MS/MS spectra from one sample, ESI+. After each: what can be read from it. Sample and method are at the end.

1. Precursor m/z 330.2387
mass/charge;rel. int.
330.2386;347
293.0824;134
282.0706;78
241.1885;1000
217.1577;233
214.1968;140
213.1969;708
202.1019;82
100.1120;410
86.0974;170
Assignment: Ion formula probably C16H32N3O4+. It comes off at 3.1 min.

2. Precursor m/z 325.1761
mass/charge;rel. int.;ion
183.0839;157;
182.0811;1000;C9H12NO3+
165.0733;62;
164.0701;731;C9H10NO2+
136.0740;302;
126.0907;99;C7H12NO+
Assignment: Ion formula probably C16H25N2O5+. The call may need more than this one scan. It comes off at 3.1 min.

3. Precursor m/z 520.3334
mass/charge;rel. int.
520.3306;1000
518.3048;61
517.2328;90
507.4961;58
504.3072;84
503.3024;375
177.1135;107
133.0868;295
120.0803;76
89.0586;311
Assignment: Ion formula probably C22H50NO12+. It comes off at 2.8 min.

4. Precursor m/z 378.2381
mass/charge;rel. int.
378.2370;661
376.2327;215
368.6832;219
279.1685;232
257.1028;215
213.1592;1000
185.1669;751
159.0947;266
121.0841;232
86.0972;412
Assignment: Likely formula C20H31N3O4 ([M+H]+, ion C20H32N3O4+). It comes off at 3.0 min.

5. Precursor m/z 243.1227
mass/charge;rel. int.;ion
243.1197;77;C12H19O5+ precursor
226.1143;154;
225.1118;1000;C12H17O4+
207.0990;177;
189.0903;92;C12H13O2+
179.1059;550;C11H15O2+
165.0927;398;
137.0956;144;C9H13O+
133.1005;74;C10H13+
119.0866;191;
Assignment: Ion formula probably C12H19O5+. The call may need more than this one scan. It comes off at 2.7 min.

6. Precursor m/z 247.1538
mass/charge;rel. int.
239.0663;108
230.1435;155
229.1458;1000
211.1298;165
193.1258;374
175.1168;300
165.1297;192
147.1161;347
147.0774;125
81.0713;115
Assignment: No formula scored well. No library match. It comes off at 3.4 min.

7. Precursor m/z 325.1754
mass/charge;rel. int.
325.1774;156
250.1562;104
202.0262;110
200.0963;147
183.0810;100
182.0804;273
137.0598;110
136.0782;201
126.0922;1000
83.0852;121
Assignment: By mass alone: 137.0598 C8H9O2+, 83.0852 C6H11+. No formula scored well. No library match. It comes off at 2.8 min.

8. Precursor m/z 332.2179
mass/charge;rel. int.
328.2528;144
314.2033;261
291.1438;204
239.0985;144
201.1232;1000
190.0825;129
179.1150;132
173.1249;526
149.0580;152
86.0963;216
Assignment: Ion formula probably C15H30N3O5+. It comes off at 2.7 min.

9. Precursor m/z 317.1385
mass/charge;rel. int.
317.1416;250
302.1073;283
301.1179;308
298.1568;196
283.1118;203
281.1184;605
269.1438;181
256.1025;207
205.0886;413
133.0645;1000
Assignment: Ion formula probably C18H21O5+. This ion alone may not settle the call. Some main peaks are unassigned, so the spectrum may be mixed. It comes off at 3.2 min.

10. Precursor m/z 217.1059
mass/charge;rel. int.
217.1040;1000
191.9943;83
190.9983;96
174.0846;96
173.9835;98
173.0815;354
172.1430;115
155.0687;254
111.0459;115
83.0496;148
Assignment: By mass alone: 83.0496 C5H7O+. No formula scored well. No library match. It comes off at 2.8 min.

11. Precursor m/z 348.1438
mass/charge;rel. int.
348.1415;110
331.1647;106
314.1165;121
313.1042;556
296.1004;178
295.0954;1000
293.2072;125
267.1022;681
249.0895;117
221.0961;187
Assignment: The ion is C18H22NO6+. It comes off at 3.4 min.

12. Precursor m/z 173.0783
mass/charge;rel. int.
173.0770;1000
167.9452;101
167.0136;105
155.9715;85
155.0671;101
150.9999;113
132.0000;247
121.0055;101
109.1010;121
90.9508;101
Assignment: Neutral losses: H2O to 155.0671. No formula scored well. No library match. It comes off at 3.0 min.

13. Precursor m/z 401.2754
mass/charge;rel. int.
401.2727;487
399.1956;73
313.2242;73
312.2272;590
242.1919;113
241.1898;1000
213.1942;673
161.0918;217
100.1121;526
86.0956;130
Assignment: By mass alone: 161.0918 C6H13N2O3+, 100.1121 C6H14N+. No formula scored well. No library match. It comes off at 3.3 min.

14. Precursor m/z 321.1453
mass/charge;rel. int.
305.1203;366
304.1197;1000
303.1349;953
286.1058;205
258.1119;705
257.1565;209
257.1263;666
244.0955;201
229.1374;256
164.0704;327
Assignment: Neutral losses: NH3 to 304.1197, H2O to 303.1349. No formula scored well. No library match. It comes off at 3.3 min.

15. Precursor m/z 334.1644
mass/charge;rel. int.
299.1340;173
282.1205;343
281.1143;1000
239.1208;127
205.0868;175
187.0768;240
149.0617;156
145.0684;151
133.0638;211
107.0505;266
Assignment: The ion is C18H24NO5+. Some main peaks are unassigned, so the spectrum may be mixed. It comes off at 3.2 min.

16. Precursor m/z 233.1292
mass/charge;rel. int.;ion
233.1275;368;C13H17N2O2+ precursor
217.1048;135;
216.1020;1000;C13H14NO2+
187.0962;117;
186.0935;231;
174.0891;104;
172.0984;59;
170.0628;75;
159.0913;259;C10H11N2+
130.0657;61;C9H8N+
Assignment: Ion formula probably C13H17N2O2+. The call may need more than this one scan. It comes off at 2.8 min.
Chance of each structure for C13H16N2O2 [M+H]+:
- 46% Tryptophan ethyl ester, CCOC(=O)C(N)Cc1c[nH]c2ccccc12
- 54% none of these

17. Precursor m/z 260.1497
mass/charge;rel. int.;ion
244.1244;174;
243.1183;484;
225.1113;1000;C12H17O4+
225.0692;127;
223.1189;159;
207.1011;196;C12H15O3+
179.1060;901;C11H15O2+
165.0918;357;
161.0956;156;C11H13O+
137.0950;285;C9H13O+
Assignment: Ion formula probably C12H22NO5+. It comes off at 2.7 min.

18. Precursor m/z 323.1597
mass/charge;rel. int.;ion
323.1623;114;C16H23N2O5+ precursor
183.0847;91;
182.0809;1000;C9H12NO3+
165.0725;46;
164.0708;578;C9H10NO2+
136.0757;125;C8H10NO+
124.0749;180;C7H10NO+
Assignment: Ion formula probably C16H23N2O5+. It comes off at 2.7 min.

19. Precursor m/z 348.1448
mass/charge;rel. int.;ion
348.1469;158;C18H22NO6+ precursor
314.1119;153;
313.1060;694;C18H17O5+
296.0993;129;
295.0962;1000;C18H15O4+
285.1132;269;
268.1037;115;
267.0995;412;
249.0932;95;
219.1181;119;
Assignment: The ion is C18H22NO6+. This scan alone may not settle the call. It comes off at 3.4 min.

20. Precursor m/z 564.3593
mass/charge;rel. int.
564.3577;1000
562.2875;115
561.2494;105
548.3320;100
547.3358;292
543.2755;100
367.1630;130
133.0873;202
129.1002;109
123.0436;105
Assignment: Ion formula probably C24H54NO13+. It comes off at 2.9 min.

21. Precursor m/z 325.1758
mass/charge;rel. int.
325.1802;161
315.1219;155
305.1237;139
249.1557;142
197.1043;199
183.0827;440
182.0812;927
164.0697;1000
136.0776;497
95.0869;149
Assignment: Ion formula probably C16H25N2O5+. The call may need more than this one scan. It comes off at 3.1 min.

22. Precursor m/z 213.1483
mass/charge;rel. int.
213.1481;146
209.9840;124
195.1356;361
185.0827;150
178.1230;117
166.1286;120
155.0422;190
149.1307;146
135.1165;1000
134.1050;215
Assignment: The ion is C12H21O3+. It comes off at 2.6 min.

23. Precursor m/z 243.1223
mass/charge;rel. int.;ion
243.1221;97;C12H19O5+ precursor
226.1166;70;
225.1127;1000;C12H17O4+
207.1000;166;
179.1055;665;C11H15O2+
165.0912;360;C10H13O2+
161.0955;216;C11H13O+
137.0974;125;
133.1029;46;
119.0862;227;C9H11+
Assignment: Ion formula probably C12H19O5+. The call may need more than this one scan. It comes off at 2.6 min.

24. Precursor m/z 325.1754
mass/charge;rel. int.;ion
323.1221;41;
280.1666;71;
269.1900;70;
183.0843;50;
182.0811;1000;C9H12NO3+
164.0708;704;C9H10NO2+
136.0743;92;
126.0923;73;
Assignment: Ion formula probably C16H25N2O5+. The call may need more than this one scan. It comes off at 3.1 min.

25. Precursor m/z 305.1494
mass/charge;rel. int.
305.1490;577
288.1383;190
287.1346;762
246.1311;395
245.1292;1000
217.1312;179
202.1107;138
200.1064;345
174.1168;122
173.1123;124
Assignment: Likely formula C16H20N2O4 ([M+H]+, ion C16H21N2O4+). It comes off at 3.4 min.

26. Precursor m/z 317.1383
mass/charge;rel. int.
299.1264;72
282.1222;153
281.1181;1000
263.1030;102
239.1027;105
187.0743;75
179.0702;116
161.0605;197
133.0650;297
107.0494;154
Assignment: The ion is C18H21O5+. This ion alone may not settle the call. It comes off at 3.2 min.

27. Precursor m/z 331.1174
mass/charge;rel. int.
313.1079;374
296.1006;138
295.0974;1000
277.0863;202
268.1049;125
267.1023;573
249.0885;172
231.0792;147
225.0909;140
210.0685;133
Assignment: Likely formula C18H18O6 ([M+H]+, ion C18H19O6+). It comes off at 3.4 min.

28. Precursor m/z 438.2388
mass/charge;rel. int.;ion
438.2398;1000;C25H32N3O4+ precursor
419.1950;140;
292.2019;772;C16H26N3O2+
287.0952;133;
274.1938;154;
229.1156;166;
218.1180;161;C13H16NO2+ from *CCCCNC(=O)C=Cc1ccc(O)cc1
204.1024;584;C12H14NO2+ from *CCCNC(=O)C=Cc1ccc(O)cc1
203.1190;242;
147.0430;924;C9H7O2+ coumaroyl acylium
Assignment: [M+H]+ of C25H31N3O4, probably Dicoumaroyl Spermidine, O=C(C=Cc1ccc(O)cc1)NCCCCNCCCNC(=O)C=Cc1ccc(O)cc1. It comes off at 2.9 min.
Chance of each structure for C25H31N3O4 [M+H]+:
- 83% Dicoumaroyl Spermidine, O=C(C=Cc1ccc(O)cc1)NCCCCNCCCNC(=O)C=Cc1ccc(O)cc1
- 17% none of these

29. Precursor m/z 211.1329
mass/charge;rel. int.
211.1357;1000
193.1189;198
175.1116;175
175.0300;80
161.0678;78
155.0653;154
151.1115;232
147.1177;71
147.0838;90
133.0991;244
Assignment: Neutral losses: 2 H2O to 175.1116, C2H4O2 to 151.1115, CH2O2 + H2O to 147.1177. By mass alone: 151.1115 C10H15O+. No formula scored well. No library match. It comes off at 2.7 min.

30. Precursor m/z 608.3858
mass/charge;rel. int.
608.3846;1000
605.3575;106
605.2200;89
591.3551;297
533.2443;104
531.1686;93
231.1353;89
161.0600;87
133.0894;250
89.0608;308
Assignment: Ion formula probably C26H58NO14+. It comes off at 3.0 min.

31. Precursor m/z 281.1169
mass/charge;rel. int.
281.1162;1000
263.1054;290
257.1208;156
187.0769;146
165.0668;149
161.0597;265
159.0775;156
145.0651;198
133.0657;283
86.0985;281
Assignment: The ion is C18H17O3+. It comes off at 3.2 min.

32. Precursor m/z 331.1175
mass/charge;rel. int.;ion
313.1057;115;C18H17O5+
296.0996;175;
295.0970;1000;C18H15O4+
277.0862;128;C18H13O3+
268.1080;111;C17H16O3+•
267.1012;567;C17H15O3+
249.0903;245;C17H13O2+
225.0897;298;C15H13O2+
207.0791;143;
173.0597;136;C11H9O2+
Assignment: Likely formula C18H18O6 ([M+H]+, ion C18H19O6+). It comes off at 3.4 min.
Chance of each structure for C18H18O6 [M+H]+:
- 26% O=C(O)CCc1ccc(O)c(-c2cc(CCC(=O)O)ccc2O)c1
- 8% O=C(O)CCc1ccc(Oc2cc(CCC(=O)O)ccc2O)cc1
- 66% none of these

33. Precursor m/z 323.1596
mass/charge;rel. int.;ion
323.1617;61;C16H23N2O5+ precursor
183.0835;95;
182.0806;1000;C9H12NO3+
165.0729;60;
164.0703;494;C9H10NO2+
136.0756;113;C8H10NO+
124.0757;220;C7H10NO+
Assignment: Ion formula probably C16H23N2O5+. It comes off at 2.8 min.

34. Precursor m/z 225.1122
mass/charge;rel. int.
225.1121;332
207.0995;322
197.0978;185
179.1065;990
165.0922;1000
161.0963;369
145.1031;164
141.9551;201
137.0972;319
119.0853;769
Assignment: Neutral losses: CH2O2 to 179.1065, C2H4O2 to 165.0922, CH2O2 + H2O to 161.0963. By mass alone: 119.0853 C9H11+. No formula scored well. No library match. It comes off at 2.6 min.

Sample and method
Organism: Mus musculus
Acquired on: Bruker impact HD (Q-TOF)
Run details: time: embryonic day 15.5
Title: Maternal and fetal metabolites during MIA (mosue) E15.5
